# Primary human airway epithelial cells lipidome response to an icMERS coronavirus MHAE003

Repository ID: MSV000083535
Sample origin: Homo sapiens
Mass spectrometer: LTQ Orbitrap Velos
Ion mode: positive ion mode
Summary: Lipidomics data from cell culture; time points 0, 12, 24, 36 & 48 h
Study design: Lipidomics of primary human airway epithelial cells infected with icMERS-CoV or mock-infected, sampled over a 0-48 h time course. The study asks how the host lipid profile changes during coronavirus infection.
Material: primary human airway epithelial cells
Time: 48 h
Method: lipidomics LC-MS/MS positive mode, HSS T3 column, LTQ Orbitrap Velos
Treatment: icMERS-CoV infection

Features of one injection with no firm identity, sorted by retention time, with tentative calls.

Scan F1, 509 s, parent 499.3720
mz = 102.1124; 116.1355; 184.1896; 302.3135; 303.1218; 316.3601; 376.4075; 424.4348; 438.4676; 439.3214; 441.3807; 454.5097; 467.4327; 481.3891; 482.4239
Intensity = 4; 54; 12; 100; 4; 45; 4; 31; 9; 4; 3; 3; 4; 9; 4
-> Composition C27H51N2O6+; not identified further. This scan alone may not settle the call.

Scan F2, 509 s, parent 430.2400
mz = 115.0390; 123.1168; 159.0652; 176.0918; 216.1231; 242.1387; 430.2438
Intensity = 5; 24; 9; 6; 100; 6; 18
assignment = C5H7O3+ (piece *C(=O)CCC(=O)OC); C9H15+; C7H11O4+ (piece *CCOC(=O)CCC(=O)OC); C7H14NO4+; C10H18NO4+; C12H20NO4+; precursor
-> Likely COC(=O)CCC(=O)OCCN1C(C)(C)CC(OC(=O)CCC(=O)OC)CC1(C)C (C21H35NO8, [M+H]+). Class: Carboxylic acids and derivatives.
Ranked candidates for C21H35NO8 [M+H]+: COC(=O)CCC(=O)OCCN1C(C)(C)CC(OC(=O)CCC(=O)OC)CC1(C)C, p=0.77; none of these, p=0.23

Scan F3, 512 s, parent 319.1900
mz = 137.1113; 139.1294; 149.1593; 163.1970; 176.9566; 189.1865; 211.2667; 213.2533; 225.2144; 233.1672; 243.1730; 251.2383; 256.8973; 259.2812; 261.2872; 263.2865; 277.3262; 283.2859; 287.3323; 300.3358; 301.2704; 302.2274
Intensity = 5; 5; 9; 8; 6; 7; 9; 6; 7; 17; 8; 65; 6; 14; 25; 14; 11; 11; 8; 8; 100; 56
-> Composition C19H27O4+; not identified further. This scan alone may not settle the call. Much of the strong signal is not assigned to this ion.

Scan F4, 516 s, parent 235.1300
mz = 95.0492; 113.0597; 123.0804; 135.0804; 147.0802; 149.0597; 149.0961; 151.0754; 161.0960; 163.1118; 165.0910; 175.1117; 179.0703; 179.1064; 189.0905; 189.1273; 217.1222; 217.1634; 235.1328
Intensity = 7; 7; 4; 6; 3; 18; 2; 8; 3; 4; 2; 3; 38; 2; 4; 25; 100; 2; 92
assignment = C6H7O+; C6H9O2+; C8H11O+; C9H11O+; -; C9H9O2+; -; C9H11O2+; -; -; -; -; C10H11O3+; -; -; C13H17O+; C14H17O2+; -; precursor
-> C14H19O3+; most likely C14H18O3 as [M+H]+. No structure assigned.

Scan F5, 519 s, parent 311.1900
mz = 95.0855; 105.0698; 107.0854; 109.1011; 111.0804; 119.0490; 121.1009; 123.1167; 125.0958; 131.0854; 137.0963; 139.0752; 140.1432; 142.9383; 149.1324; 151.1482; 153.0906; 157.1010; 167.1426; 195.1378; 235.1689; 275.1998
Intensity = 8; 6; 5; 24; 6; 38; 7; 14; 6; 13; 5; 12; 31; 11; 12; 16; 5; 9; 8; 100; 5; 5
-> Small ions: 151.1482 C11H19+, 149.1324 C11H17+, 140.1432 C9H18N+, 137.0963 C9H13O+, 131.0854 C10H11+, 123.1167 C9H15+, 121.1009 C9H13+, 109.1011 C8H13+, 105.0698 C8H9+, 95.0855 C7H11+.

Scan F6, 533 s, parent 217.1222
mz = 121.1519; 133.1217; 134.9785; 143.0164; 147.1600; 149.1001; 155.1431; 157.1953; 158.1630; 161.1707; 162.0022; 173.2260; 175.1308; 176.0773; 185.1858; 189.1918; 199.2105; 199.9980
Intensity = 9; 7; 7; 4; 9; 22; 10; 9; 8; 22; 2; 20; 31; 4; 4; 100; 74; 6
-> Composition C14H17O2+; not identified further. This scan alone may not settle the call. Much of the strong signal is not assigned to this ion.

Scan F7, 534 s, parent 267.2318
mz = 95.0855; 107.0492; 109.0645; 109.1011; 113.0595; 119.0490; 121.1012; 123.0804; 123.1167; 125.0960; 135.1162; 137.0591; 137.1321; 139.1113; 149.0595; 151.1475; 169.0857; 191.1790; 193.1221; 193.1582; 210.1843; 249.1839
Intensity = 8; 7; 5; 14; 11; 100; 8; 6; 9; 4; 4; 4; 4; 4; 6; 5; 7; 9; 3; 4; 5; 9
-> C17H31O2+; most likely C17H30O2 as [M+H]+. No structure assigned.

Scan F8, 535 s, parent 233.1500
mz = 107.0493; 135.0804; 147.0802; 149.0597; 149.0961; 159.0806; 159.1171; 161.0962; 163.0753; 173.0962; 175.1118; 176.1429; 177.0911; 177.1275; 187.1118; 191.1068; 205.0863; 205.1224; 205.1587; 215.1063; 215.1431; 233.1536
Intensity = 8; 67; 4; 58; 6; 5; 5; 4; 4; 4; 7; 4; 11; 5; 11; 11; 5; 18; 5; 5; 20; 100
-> No confident match or formula.

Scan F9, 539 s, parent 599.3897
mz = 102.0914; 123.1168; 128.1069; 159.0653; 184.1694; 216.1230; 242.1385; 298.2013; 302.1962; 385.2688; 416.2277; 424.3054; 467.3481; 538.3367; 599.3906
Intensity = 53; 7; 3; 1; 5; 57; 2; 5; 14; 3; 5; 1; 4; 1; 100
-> Small ions: 123.1168 C9H15+, 102.0914 C5H12NO+. Candidate ion formulas, none certain: C31H55N2O9+ (98% of fragment height).

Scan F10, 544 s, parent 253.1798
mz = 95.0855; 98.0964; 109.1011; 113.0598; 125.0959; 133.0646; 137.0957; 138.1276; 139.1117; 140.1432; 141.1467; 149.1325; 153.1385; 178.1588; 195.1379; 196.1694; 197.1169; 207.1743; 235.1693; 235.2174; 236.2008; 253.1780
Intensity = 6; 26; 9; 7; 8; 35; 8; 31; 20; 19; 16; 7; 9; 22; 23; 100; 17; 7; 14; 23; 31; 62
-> Best ion formula, uncertain: C15H25O3+. This spectrum alone may not be enough to confirm it.

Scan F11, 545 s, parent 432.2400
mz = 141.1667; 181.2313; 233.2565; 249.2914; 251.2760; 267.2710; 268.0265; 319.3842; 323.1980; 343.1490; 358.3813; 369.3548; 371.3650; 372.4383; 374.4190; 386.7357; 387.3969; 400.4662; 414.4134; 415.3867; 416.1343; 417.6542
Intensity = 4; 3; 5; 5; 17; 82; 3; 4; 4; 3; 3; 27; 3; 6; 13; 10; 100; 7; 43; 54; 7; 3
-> Best ion formula, uncertain: C24H34NO6+. This scan alone may not settle the call. Much of the strong signal is not assigned to this ion.

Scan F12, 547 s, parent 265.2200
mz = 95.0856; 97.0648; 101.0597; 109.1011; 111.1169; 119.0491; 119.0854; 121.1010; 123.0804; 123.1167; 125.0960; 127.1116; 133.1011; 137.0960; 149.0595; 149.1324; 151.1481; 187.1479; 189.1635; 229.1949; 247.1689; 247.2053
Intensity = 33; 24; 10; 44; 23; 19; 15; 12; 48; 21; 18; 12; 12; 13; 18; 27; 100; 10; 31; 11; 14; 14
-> No confident match or formula.

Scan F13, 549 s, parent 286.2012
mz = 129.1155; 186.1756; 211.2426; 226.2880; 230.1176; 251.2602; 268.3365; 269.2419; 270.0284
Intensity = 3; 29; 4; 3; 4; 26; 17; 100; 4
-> Best ion formula, uncertain: C15H28NO4+. This scan alone may not settle the call. Much of the strong signal is not assigned to this ion.

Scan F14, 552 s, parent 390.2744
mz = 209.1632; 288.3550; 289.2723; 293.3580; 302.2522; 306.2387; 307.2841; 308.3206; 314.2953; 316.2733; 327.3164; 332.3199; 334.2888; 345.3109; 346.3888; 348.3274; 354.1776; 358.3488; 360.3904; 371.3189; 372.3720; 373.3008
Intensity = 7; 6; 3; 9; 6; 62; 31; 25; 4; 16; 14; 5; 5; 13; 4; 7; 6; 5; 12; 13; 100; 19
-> Best ion formula, uncertain: C22H36N3O3+. This ion alone may not settle the call.

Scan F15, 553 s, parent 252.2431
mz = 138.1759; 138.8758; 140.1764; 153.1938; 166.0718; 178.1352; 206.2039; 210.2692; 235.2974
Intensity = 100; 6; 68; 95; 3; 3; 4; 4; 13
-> Composition C15H30N3+; not identified further. This scan alone may not settle the call. Much of the strong signal is not assigned to this ion.

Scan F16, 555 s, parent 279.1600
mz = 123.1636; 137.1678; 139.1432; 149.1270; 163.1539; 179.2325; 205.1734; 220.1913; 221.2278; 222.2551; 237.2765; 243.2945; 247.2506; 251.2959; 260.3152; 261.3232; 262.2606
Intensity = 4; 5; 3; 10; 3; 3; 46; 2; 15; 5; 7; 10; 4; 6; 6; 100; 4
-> Best ion formula, uncertain: C16H23O4+. This scan alone may not settle the call. Much of the strong signal is not assigned to this ion.

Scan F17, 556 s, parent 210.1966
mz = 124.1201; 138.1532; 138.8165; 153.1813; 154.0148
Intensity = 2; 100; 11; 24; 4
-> Best ion formula, uncertain: C12H24N3+. This scan alone may not settle the call. Much of the strong signal is not assigned to this ion.

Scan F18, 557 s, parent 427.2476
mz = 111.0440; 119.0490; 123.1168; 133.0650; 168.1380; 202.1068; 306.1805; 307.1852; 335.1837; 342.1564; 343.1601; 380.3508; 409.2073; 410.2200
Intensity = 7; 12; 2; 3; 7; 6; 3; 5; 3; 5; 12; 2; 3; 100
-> Neutral losses: NH3 to 410.2200.

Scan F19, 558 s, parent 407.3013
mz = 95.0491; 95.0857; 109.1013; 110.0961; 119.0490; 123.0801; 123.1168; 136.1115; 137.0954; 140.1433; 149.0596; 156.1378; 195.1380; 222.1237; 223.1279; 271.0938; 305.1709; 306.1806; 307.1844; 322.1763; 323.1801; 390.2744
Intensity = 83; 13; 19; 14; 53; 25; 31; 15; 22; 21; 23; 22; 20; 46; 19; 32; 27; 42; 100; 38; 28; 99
assignment = C6H7O+; C7H11+; C8H13+; C7H12N+; C8H7O+; C8H11O+; C9H15+; C9H14N+; C9H13O+; C9H18N+; C9H9O2+; C9H18NO+; C12H19O2+; C11H16N3O2+; -; -; -; C16H24N3O3+; -; -; -; C22H36N3O3+
-> Best ion formula, uncertain: C22H39N4O3+.

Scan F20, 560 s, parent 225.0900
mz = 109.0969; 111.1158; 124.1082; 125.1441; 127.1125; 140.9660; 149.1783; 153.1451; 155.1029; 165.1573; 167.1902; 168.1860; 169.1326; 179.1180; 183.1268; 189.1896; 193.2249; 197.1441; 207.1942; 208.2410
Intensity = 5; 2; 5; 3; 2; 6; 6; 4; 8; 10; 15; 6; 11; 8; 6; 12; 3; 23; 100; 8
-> Composition C15H13O2+; not identified further. This scan alone may not settle the call. Much of the strong signal is not assigned to this ion.

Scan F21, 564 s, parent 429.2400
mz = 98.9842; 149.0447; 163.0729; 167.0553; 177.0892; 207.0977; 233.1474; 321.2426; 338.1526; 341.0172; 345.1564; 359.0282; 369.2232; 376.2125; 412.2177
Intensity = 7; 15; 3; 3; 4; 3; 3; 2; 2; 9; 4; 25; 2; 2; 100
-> Likely siloxane background ion. This scan alone may not settle the call.

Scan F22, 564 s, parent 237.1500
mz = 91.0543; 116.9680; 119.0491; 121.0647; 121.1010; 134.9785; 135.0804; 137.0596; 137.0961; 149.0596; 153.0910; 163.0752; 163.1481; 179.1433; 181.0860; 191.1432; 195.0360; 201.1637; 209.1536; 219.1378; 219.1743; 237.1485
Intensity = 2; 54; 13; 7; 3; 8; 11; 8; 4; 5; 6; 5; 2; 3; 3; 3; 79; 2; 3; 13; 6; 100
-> C14H21O3+; most likely C14H20O3 as [M+H]+. No structure assigned.
